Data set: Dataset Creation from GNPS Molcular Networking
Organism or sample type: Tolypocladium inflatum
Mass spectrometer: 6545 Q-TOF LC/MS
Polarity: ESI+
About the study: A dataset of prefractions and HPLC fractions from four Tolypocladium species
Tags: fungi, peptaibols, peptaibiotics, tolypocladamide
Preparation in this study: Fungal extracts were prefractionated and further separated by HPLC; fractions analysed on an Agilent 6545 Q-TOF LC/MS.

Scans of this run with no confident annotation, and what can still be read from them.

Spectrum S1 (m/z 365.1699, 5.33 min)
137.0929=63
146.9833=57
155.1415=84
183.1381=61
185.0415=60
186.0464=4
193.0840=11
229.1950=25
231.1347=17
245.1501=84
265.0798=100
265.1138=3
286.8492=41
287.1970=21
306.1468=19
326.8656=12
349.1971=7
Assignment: Ion formula probably C14H31NaO7P+. This spectrum alone may not be enough to confirm it.

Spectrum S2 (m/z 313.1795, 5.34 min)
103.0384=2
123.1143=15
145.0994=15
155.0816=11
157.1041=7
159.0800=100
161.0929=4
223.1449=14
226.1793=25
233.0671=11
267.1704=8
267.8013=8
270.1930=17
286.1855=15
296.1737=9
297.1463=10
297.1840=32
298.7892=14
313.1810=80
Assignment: Ion formula probably C20H25O3+.

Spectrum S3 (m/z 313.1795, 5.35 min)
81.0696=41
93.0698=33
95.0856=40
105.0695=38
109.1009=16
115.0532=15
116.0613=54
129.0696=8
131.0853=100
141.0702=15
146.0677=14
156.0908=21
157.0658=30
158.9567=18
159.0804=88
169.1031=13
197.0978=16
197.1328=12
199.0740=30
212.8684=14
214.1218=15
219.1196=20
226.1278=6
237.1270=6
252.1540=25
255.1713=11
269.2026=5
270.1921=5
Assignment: Ion C20H25O3+, likely [M+H]+ of C20H24O3; structure open.
Fragment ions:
  m/z 81.0696 C6H9+
  m/z 93.0698 C7H9+
  m/z 95.0856 C7H11+
  m/z 105.0695 C8H9+
  m/z 109.1009 C8H13+
  m/z 115.0532 C9H7+
  m/z 116.0613 C9H8+•
  m/z 129.0696 C10H9+
  m/z 131.0853 C10H11+
  m/z 141.0702 C11H9+
  m/z 159.0804 C11H11O+
  m/z 197.1328 C15H17+
  m/z 199.0740 C13H11O2+
  m/z 237.1270 C17H17O+
Structure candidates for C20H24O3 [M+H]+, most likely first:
  0.09 C#CC1(O)CCC2C3CC(O)c4cc(O)ccc4C3CCC21C
  0.03 C#CC1(O)CCC2C3C(O)Cc4cc(O)ccc4C3CCC21C
  0.88 none of these
